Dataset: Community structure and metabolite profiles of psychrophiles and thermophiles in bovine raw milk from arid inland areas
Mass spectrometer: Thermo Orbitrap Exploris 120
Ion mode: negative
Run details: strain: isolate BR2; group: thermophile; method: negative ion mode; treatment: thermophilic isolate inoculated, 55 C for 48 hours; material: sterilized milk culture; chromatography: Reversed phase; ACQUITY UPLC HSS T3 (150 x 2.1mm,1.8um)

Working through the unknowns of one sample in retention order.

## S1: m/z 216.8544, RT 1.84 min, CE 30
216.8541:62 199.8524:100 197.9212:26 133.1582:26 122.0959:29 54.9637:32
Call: Reads as inorganic or metal-containing ion.

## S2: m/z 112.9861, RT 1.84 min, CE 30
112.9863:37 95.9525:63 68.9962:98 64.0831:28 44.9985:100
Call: Ion formula C2F3O2-; adduct and structure open.

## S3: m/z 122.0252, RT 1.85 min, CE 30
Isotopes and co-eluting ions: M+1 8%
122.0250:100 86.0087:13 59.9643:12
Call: Ion formula C6H4NO2-; adduct and structure open. This scan alone may not settle the call.

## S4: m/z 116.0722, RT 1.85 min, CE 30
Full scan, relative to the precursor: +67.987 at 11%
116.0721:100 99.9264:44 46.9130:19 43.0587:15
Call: Ion formula C5H10NO2-; adduct and structure open.

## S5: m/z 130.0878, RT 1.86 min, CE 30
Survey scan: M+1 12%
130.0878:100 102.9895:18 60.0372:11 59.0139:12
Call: Ion C6H12NO2-, likely [M-H]- of C6H13NO2; structure open.

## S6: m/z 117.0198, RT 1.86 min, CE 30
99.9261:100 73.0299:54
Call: Likely Succinic acid, O=C(O)CCC(=O)O (C4H6O4, [M-H]-). The spectrum may be mixed.

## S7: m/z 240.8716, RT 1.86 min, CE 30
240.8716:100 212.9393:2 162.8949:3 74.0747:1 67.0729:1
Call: Reads as inorganic or metal-containing ion. This scan alone may not settle the call.

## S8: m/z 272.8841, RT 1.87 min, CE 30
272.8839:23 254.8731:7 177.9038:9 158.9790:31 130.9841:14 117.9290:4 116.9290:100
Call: Reads as inorganic or metal-containing ion.

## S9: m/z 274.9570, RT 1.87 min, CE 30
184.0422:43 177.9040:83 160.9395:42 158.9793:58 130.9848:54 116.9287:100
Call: Reads as inorganic or metal-containing ion. The spectrum may be mixed.

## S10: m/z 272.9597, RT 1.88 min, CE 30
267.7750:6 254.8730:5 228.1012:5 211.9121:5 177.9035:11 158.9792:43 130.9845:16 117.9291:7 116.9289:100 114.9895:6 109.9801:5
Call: Reads as inorganic or metal-containing ion. The spectrum may be mixed.

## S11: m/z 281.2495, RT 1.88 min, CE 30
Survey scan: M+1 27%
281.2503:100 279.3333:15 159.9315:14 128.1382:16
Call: Ion formula C18H33O2-; adduct and structure open.

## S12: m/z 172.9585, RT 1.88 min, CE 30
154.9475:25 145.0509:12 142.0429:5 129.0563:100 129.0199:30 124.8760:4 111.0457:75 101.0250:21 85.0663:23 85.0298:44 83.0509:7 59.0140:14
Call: Formula: undetermined. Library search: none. The spectrum may be mixed.

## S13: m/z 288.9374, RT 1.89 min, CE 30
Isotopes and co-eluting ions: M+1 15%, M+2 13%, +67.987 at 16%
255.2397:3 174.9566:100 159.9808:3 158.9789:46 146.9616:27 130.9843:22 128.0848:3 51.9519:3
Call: Reads as inorganic or metal-containing ion.

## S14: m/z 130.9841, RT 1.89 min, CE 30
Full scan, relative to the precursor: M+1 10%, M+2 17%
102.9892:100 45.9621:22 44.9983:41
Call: Likely magnesium adduct ion: MgC2H3O5-. This scan alone may not settle the call.

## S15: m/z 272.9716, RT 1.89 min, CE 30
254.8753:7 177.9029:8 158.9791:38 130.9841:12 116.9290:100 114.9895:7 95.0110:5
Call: Reads as inorganic or metal-containing ion. The spectrum may be mixed.

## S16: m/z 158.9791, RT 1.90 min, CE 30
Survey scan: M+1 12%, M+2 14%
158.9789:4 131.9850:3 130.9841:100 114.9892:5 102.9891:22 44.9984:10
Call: Likely magnesium adduct ion: MgC3H3O6-.
